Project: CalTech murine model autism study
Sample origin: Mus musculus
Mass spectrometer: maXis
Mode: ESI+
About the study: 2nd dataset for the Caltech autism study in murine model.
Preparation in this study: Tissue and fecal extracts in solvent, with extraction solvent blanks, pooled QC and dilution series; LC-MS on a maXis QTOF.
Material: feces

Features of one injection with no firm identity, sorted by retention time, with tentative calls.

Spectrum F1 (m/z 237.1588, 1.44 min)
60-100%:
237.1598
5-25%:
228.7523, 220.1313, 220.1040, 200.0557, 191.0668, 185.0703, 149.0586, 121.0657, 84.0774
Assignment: Ion formula probably C13H21N2O2+.

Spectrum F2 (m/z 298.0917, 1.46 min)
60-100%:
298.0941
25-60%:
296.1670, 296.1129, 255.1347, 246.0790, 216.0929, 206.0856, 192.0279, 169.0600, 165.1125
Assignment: Ion formula probably C13H16NO7+. This scan alone may not settle the call.

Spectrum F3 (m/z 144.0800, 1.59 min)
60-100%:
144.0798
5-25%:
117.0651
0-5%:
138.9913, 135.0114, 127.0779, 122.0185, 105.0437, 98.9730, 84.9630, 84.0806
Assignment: Ion formula probably C10H10N+. This scan alone may not settle the call.

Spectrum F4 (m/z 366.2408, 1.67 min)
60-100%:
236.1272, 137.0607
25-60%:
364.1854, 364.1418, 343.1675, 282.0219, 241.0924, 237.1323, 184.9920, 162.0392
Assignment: Ion formula probably C19H32N3O4+. This scan alone may not settle the call.

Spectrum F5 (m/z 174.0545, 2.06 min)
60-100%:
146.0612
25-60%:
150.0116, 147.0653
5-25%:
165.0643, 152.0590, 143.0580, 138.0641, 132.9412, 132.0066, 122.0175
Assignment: Ion C10H8NO2+, likely [M+H]+ of C10H7NO2; structure open. Some main peaks are unassigned, so the spectrum may be mixed.

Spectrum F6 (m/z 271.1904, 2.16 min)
60-100%:
235.1705 [C15H23O2+ (2 H2O lost)], 223.1692 [C14H23O2+ (CH4O2 lost)]
5-25%:
253.1781 [C15H25O3+ (H2O lost)], 236.1726, 224.1732, 218.9561, 163.1506, 141.0904 [C8H13O2+], 133.1067, 133.0509
Assignment: Ion C15H27O4+, likely [M+H]+ of C15H26O4; structure open. (p = 0.83)

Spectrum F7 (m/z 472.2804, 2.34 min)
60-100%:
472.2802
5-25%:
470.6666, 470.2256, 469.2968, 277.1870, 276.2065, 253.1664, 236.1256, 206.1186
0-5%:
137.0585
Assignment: Ranked ion formulas (unconfirmed): C24H43NO6P+ 0.09. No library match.

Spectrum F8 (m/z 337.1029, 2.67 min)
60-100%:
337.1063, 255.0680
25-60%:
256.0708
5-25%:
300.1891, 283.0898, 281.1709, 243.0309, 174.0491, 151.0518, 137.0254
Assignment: Ion formula probably C18H18NaO5+. This ion alone may not settle the call. Some main peaks are unassigned, so the spectrum may be mixed.
